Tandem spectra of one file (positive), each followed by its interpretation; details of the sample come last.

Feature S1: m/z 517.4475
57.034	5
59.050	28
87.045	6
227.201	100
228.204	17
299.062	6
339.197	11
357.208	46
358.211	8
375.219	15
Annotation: Small ions: 87.045 C4H7O2+, 59.050 C3H7O+. It comes off at 47.8 min.

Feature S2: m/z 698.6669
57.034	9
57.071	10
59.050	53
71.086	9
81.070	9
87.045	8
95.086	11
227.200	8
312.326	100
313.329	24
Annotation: Small ions: 95.086 C7H11+, 87.045 C4H7O2+, 81.070 C6H9+, 71.086 C5H11+, 59.050 C3H7O+, 57.071 C4H9+, 57.034 C3H5O+. It comes off at 47.9 min.

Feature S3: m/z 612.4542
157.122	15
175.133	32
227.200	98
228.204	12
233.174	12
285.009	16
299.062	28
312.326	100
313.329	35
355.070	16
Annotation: Likely siloxane background ion. Confidence 0.95. It comes off at 47.9 min.

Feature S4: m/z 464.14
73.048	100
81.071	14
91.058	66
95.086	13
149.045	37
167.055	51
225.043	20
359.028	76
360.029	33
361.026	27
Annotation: Likely siloxane background ion. Confidence 0.95. It comes off at 48.1 min.

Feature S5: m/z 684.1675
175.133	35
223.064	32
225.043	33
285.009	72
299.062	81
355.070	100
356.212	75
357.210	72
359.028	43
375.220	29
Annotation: Likely siloxane background ion. A better scan would help confirm this. Confidence 0.93. It comes off at 48.2 min.

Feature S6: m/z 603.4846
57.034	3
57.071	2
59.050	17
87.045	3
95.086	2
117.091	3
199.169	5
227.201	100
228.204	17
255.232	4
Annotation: Small ions: 59.050 C3H7O+. It comes off at 48.0 min.

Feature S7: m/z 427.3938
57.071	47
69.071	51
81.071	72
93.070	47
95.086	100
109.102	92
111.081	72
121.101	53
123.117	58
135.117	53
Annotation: Small ions: 123.117 C9H15+, 121.101 C9H13+, 111.081 C7H11O+, 109.102 C8H13+, 95.086 C7H11+, 93.070 C7H9+, 81.071 C6H9+, 69.071 C5H9+, 57.071 C4H9+. It comes off at 48.1 min.

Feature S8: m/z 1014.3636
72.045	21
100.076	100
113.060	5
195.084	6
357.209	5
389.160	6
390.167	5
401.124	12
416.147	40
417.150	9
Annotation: Small ions: 100.076 C5H10NO+, 72.045 C3H6NO+. It comes off at 48.0 min.

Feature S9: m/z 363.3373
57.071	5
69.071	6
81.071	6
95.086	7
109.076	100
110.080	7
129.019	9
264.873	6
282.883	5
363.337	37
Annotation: Small ions: 109.076 C6H9N2+, 95.086 C7H11+, 81.071 C6H9+, 69.071 C5H9+, 57.071 C4H9+. It comes off at 47.9 min.

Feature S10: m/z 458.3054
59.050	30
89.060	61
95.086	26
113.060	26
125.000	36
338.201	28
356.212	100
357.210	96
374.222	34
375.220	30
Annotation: Small ions: 113.060 C6H9O2+, 95.086 C7H11+, 89.060 C4H9O2+, 59.050 C3H7O+. Possible markers: 89.060 (polyethylene glycol unit). It comes off at 47.9 min.

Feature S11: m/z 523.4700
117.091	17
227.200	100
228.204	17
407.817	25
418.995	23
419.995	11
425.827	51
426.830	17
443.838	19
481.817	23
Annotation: Small ions: 117.091 C6H13O2+. It comes off at 47.8 min.

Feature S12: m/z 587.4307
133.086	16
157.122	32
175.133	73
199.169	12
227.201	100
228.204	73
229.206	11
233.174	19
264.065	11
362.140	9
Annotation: Not annotated. It comes off at 48.1 min.

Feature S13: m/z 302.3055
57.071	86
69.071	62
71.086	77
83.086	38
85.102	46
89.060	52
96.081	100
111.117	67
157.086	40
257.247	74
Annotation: Small ions: 96.081 C6H10N+, 89.060 C4H9O2+, 85.102 C6H13+, 83.086 C6H11+, 71.086 C5H11+, 69.071 C5H9+, 57.071 C4H9+. Possible markers: 89.060 (polyethylene glycol unit). It comes off at 48.0 min.

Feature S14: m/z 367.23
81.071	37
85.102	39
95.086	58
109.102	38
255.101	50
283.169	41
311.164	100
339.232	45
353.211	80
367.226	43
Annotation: Small ions: 109.102 C8H13+, 95.086 C7H11+, 85.102 C6H13+, 81.071 C6H9+. It comes off at 47.8 min.

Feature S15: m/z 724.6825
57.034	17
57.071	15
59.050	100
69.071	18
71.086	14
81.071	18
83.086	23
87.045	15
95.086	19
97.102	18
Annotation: Small ions: 97.102 C7H13+, 95.086 C7H11+, 87.045 C4H7O2+, 83.086 C6H11+, 81.071 C6H9+, 71.086 C5H11+, 69.071 C5H9+, 59.050 C3H7O+, 57.071 C4H9+, 57.034 C3H5O+. It comes off at 48.2 min.

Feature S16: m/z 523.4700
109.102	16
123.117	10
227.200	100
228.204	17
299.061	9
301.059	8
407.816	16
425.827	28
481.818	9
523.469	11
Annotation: Small ions: 123.117 C9H15+, 109.102 C8H13+. It comes off at 48.2 min.

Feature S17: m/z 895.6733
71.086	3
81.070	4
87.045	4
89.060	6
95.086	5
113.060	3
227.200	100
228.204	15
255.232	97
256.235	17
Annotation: Small ions: 95.086 C7H11+, 89.060 C4H9O2+. It comes off at 47.9 min.

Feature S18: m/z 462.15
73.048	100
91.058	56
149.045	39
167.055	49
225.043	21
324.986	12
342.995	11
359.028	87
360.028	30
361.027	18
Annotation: Likely siloxane background ion. Confidence 0.95. It comes off at 48.2 min.

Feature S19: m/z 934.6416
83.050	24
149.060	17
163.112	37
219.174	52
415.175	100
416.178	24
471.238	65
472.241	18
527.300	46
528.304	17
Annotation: Small ions: 83.050 C5H7O+. It comes off at 48.2 min.

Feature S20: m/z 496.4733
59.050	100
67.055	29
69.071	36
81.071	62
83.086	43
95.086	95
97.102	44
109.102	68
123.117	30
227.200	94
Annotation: Small ions: 123.117 C9H15+, 109.102 C8H13+, 97.102 C7H13+, 95.086 C7H11+, 83.086 C6H11+, 81.071 C6H9+, 69.071 C5H9+, 67.055 C5H7+, 59.050 C3H7O+. It comes off at 48.1 min.

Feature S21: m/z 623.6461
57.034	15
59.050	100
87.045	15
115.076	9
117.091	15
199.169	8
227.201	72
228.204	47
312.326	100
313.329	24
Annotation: The ion at 312.326 would be the monomer if this is a proton-bound dimer. Small ions: 117.091 C6H13O2+, 115.076 C6H11O2+, 87.045 C4H7O2+, 59.050 C3H7O+, 57.034 C3H5O+. It comes off at 48.1 min.

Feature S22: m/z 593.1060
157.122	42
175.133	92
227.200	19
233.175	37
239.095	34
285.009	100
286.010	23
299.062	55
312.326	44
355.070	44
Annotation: Likely siloxane background ion. A better scan would help confirm this. Confidence 0.93. It comes off at 48.2 min.

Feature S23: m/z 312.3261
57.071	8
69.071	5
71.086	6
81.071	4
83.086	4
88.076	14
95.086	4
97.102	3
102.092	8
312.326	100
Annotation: Small ions: 102.092 C5H12NO+, 97.102 C7H13+, 95.086 C7H11+, 88.076 C4H10NO+, 83.086 C6H11+, 81.071 C6H9+, 71.086 C5H11+, 69.071 C5H9+. It comes off at 48.2 min.

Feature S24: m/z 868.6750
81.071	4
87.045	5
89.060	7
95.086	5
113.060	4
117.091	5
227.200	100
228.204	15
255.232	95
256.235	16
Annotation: Small ions: 117.091 C6H13O2+, 89.060 C4H9O2+, 87.045 C4H7O2+. It comes off at 48.0 min.

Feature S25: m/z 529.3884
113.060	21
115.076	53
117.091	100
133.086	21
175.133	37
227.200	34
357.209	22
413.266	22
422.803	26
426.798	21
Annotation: Small ions: 117.091 C6H13O2+, 115.076 C6H11O2+, 113.060 C6H9O2+. It comes off at 48.2 min.

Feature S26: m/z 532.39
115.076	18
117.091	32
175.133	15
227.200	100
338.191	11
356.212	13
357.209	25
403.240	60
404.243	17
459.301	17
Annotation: Small ions: 117.091 C6H13O2+, 115.076 C6H11O2+. It comes off at 48.2 min.

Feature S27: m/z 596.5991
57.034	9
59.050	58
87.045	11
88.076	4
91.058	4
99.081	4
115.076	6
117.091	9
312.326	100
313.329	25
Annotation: Small ions: 117.091 C6H13O2+, 115.076 C6H11O2+, 87.045 C4H7O2+, 59.050 C3H7O+, 57.034 C3H5O+. It comes off at 47.9 min.

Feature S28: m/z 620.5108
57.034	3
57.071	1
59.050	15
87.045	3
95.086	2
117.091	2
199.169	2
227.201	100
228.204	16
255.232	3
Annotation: Small ions: 59.050 C3H7O+. It comes off at 48.0 min.

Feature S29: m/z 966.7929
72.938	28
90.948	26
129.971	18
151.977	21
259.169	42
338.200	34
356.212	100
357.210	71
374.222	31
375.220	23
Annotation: Unassigned. It comes off at 48.1 min.

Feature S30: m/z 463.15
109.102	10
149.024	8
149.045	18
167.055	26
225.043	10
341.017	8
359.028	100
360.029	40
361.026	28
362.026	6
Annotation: Likely siloxane background ion. Confidence 0.95. It comes off at 48.1 min.

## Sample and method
Species: Theonella swinhoei
Acquired on: Q Exactive
Preparation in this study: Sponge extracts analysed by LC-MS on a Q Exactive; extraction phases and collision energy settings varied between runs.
Title: Theonella swinhoei (white chemotype)
